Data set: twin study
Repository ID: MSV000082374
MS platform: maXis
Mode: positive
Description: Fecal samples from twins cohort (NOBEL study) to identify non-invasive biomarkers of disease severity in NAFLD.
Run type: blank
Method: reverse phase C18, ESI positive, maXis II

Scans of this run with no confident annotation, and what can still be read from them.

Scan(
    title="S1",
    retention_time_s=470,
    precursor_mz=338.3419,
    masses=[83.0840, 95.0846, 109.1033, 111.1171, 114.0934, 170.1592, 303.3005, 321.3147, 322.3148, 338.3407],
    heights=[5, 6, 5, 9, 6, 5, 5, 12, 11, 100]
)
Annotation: C22H44NO+; most likely C22H43NO as [M+H]+. No structure assigned.

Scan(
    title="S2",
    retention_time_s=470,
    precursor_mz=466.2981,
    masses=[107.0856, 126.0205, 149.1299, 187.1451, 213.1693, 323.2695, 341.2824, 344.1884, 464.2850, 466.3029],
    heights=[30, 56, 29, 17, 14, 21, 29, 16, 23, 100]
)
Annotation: By mass alone: 107.0856 C8H11+.

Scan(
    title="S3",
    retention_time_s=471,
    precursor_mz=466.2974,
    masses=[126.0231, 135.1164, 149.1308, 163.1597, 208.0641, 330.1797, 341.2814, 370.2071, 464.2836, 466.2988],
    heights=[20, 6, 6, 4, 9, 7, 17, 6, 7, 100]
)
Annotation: Ion formula C26H44NO4S+; adduct and structure open.

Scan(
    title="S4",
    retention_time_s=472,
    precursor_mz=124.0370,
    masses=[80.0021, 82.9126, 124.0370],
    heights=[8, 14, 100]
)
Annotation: Ion formula probably C4H7NNaO2+. A better scan would help confirm this.

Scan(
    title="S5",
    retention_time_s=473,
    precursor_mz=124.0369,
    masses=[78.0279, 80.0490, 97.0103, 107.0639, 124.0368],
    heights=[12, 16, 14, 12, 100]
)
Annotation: Ion formula probably C4H7NNaO2+. A better scan would help confirm this.

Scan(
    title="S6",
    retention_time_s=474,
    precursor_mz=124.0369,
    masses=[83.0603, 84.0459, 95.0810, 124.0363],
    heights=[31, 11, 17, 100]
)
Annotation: Ion formula probably C4H7NNaO2+. A better scan would help confirm this.

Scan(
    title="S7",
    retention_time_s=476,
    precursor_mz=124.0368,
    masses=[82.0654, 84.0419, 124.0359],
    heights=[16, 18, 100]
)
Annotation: Ion formula probably C4H7NNaO2+. A better scan would help confirm this.

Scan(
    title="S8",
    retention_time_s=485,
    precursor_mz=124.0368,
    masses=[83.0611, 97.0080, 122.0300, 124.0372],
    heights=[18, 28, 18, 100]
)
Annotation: Ion formula probably C4H7NNaO2+. A better scan would help confirm this.

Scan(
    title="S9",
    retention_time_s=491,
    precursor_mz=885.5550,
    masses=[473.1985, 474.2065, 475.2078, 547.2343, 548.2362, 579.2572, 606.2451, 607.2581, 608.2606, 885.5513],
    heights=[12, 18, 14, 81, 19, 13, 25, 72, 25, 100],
    ann=["", "C32H28NO3+", "C29H31O6+", "C33H31N4O4+", "", "C34H35N4O5+", "C35H34N4O6+•", "", "", "precursor"]
)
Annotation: C55H73N4O6+; most likely C55H72N4O6 as [M+H]+. No structure assigned. Class: Tetrapyrroles and derivatives. A better scan would help confirm this.
Possible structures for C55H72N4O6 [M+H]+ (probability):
C=CC1=C(C)C2=NC1=CC1=NC(=C(CC)C1=CO)C=c1[nH]c3c(c1C)C(=O)C(C(=O)OC)C=3C1=NC(=C2)C(C)C1CCC(=O)OCC=C(C)CCCC(C)CCCC(C)CCCC(C)C (0.30)
C=CC1=C(C)C2=NC1=CC1=NC(=CC3=NC4=C(C5=NC(=C2)C(C)C5CCC(=O)OCC=C(C)CCCC(C)CCCC(C)CCCC(C)C)C(O)(C(=O)OC)C(=O)C4=C3C)C(CC)=C1C (0.06)
C=CC1=C2C=C3N=C(C=c4[nH]c5c(c4C)C(=O)C(C(=O)OC)C=5C4=NC(=CC(=N2)C1=CO)C(C)C4CCC(=O)OCC=C(C)CCCC(C)CCCC(C)CCCC(C)C)C(CC)=C3C (0.03)
other (0.61)

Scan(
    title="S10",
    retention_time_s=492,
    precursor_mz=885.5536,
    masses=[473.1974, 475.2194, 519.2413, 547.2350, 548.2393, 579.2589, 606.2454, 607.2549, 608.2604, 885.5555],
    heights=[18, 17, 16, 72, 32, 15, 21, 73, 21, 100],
    ann=["", "C28H31N2O5+", "C34H33NO4+•", "C33H31N4O4+", "", "C34H35N4O5+", "C35H34N4O6+•", "C35H35N4O6+", "", "precursor"]
)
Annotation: Ion formula probably C55H73N4O6+. Class: Tetrapyrroles and derivatives.
Possible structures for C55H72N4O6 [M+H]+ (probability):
Pheophytin-b, C=Cc1c(C)c2cc3nc(c4c5[nH]c(cc6nc(cc1[nH]2)C(C=O)=C6CC)c(C)c5C(=O)C4C(=O)OC)C(CCC(=O)OCC=C(C)CCCC(C)CCCC(C)CCCC(C)C)C3C (0.22)
C=CC1=C(C)c2cc3[nH]c(c4c5nc(cc6[nH]c(cc1n2)c(C=O)c6CC)C(C)=C5C(=O)C4C(=O)OC)C(CCC(=O)OCC=C(C)CCCC(C)CCCC(C)CCCC(C)C)C3C (0.10)
C=Cc1c(C=O)c2cc3nc(c4c5[nH]c(cc6nc(cc1[nH]2)C(C)=C6CC)c(C)c5C(=O)C4C(=O)OC)C(CCC(=O)OCC=C(C)CCCC(C)CCCC(C)CCCC(C)C)C3C (0.03)
other (0.65)

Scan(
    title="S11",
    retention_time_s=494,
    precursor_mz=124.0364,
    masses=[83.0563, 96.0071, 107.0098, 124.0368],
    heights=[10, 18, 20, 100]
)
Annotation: Ion formula probably C4H7NNaO2+.

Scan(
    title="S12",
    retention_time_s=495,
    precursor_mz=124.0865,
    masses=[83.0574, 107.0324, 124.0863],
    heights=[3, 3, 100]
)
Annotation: Ion formula C6H10N3+; adduct and structure open. A better scan would help confirm this.

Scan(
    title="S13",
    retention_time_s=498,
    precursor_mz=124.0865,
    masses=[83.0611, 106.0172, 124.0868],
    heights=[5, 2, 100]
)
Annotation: Ion formula probably C6H10N3+. A better scan would help confirm this.

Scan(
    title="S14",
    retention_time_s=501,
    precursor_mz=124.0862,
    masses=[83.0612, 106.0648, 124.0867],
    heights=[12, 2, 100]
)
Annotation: Ion formula C6H10N3+; adduct and structure open. A better scan would help confirm this.

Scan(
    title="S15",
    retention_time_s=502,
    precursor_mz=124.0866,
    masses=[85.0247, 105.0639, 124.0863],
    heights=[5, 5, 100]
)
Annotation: Ion formula probably C6H10N3+. A better scan would help confirm this.

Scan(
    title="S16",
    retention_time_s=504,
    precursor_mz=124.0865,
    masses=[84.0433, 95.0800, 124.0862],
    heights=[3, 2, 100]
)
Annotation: Ion formula C6H10N3+; adduct and structure open. A better scan would help confirm this.

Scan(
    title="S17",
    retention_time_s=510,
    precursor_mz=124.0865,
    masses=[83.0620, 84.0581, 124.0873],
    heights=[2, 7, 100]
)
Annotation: Ion formula probably C6H10N3+.

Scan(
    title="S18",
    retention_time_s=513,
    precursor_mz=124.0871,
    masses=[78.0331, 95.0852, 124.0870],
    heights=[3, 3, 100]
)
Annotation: Ion formula C6H10N3+; adduct and structure open. A better scan would help confirm this.

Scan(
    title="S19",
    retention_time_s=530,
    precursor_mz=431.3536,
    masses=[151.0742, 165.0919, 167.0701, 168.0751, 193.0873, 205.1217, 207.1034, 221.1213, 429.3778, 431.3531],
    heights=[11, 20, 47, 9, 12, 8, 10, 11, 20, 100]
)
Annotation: Ion formula probably C28H47O3+. A better scan would help confirm this.

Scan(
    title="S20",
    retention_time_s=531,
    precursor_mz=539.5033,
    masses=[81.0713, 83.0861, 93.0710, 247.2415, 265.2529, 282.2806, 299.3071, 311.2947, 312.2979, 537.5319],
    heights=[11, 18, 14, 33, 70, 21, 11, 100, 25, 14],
    ann=["", "C6H11+", "", "C18H31+", "C18H33O+", "", "", "C20H39O2+", "", ""]
)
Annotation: Ion formula probably C34H67O4+.

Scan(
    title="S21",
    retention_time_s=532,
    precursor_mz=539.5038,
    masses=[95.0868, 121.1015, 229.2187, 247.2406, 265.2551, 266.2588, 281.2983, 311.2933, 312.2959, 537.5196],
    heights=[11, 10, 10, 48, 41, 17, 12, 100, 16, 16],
    ann=["", "C9H13+", "", "C18H31+", "", "", "", "C20H39O2+", "", ""]
)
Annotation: Ion formula probably C34H67O4+. A better scan would help confirm this.

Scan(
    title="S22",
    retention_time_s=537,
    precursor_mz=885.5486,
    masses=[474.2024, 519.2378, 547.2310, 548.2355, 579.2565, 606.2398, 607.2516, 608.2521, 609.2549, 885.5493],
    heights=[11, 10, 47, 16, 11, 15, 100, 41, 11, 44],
    ann=["", "C32H31N4O3+", "C33H31N4O4+", "", "C34H35N4O5+", "", "C35H35N4O6+", "", "", "precursor"]
)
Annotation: C55H73N4O6+; most likely C55H72N4O6 as [M+H]+. No structure assigned.
Possible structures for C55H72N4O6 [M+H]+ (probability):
C=CC1=C(C)C2=NC1=CC1=NC(=C(CC)C1=CO)C=c1[nH]c3c(c1C)C(=O)C(C(=O)OC)C=3C1=NC(=C2)C(C)C1CCC(=O)OCC=C(C)CCCC(C)CCCC(C)CCCC(C)C (0.30)
C=CC1=C(C)C2=NC1=CC1=NC(=CC3=NC4=C(C5=NC(=C2)C(C)C5CCC(=O)OCC=C(C)CCCC(C)CCCC(C)CCCC(C)C)C(O)(C(=O)OC)C(=O)C4=C3C)C(CC)=C1C (0.07)
C=CC1=C2C=C3N=C(C=c4[nH]c5c(c4C)C(=O)C(C(=O)OC)C=5C4=NC(=CC(=N2)C1=CO)C(C)C4CCC(=O)OCC=C(C)CCCC(C)CCCC(C)CCCC(C)C)C(CC)=C3C (0.04)
other (0.59)

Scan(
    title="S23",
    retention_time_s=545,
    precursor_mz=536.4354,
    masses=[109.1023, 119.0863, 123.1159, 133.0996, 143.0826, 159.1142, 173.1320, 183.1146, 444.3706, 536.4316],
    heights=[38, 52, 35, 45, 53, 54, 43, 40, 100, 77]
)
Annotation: By mass alone: 173.1320 C13H17+, 123.1159 C9H15+.

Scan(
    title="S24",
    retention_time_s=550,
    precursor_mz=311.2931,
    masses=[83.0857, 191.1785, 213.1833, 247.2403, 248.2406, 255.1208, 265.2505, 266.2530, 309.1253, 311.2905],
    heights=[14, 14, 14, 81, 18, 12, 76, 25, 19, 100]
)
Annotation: Losses from the precursor: C2H6O to 265.2505. By mass alone: 83.0857 C6H11+.

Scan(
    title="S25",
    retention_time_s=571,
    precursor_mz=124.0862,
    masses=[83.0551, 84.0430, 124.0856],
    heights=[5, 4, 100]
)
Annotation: Ion formula C6H10N3+; adduct and structure open. A better scan would help confirm this.

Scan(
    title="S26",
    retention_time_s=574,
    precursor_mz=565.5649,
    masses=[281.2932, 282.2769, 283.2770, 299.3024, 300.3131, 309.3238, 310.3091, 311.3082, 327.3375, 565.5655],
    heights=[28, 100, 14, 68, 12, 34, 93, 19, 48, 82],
    ann=["C18H37N2+", "C18H36NO+", "", "", "", "C20H41N2+", "C20H40NO+", "", "C20H43N2O+", "precursor"]
)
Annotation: Likely N-[2-(hexadecanoylamino)ethyl]octadecanamide, CCCCCCCCCCCCCCCCCC(=O)NCCNC(=O)CCCCCCCCCCCCCCC or a close isomer (C36H72N2O2, [M+H]+).
Possible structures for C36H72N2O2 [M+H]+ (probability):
N-[2-(hexadecanoylamino)ethyl]octadecanamide, CCCCCCCCCCCCCCCCCC(=O)NCCNC(=O)CCCCCCCCCCCCCCC (0.72)
other (0.28)

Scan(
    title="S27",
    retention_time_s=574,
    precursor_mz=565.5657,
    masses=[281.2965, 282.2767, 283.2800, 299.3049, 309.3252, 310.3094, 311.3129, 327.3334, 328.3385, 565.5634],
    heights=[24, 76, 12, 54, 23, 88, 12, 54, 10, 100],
    ann=["", "C18H36NO+", "", "C18H39N2O+", "C20H41N2+", "C20H40NO+", "", "", "", "precursor"]
)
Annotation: Likely N-[2-(hexadecanoylamino)ethyl]octadecanamide, CCCCCCCCCCCCCCCCCC(=O)NCCNC(=O)CCCCCCCCCCCCCCC or a close isomer (C36H72N2O2, [M+H]+).
Possible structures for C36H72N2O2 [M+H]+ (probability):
N-[2-(hexadecanoylamino)ethyl]octadecanamide, CCCCCCCCCCCCCCCCCC(=O)NCCNC(=O)CCCCCCCCCCCCCCC (0.72)
other (0.28)

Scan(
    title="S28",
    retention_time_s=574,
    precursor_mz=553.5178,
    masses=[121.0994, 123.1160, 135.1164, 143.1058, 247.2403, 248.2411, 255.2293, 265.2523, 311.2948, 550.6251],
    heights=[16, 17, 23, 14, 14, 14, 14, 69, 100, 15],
    ann=["", "C9H15+", "C10H15+", "C8H15O2+", "C18H31+", "", "C16H31O2+", "C18H33O+", "C20H39O2+", ""]
)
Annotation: Ion formula probably C35H69O4+.

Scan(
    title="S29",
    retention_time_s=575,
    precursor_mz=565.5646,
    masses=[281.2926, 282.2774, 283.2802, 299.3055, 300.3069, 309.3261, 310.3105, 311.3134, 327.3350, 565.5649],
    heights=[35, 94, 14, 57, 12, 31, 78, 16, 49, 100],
    ann=["C18H37N2+", "C18H36NO+", "", "C18H39N2O+", "", "C20H41N2+", "C20H40NO+", "", "C20H43N2O+", "precursor"]
)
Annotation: Likely N-[2-(hexadecanoylamino)ethyl]octadecanamide, CCCCCCCCCCCCCCCCCC(=O)NCCNC(=O)CCCCCCCCCCCCCCC or a close isomer (C36H72N2O2, [M+H]+).
Possible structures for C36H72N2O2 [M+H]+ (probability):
N-[2-(hexadecanoylamino)ethyl]octadecanamide, CCCCCCCCCCCCCCCCCC(=O)NCCNC(=O)CCCCCCCCCCCCCCC (0.72)
other (0.28)

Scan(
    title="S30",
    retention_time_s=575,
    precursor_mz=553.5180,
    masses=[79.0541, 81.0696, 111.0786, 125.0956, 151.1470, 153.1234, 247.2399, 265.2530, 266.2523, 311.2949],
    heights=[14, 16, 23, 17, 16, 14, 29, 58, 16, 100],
    ann=["C6H7+", "C6H9+", "", "C8H13O+", "C11H19+", "", "C18H31+", "C18H33O+", "", "C20H39O2+"]
)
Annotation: Ion formula probably C35H69O4+.
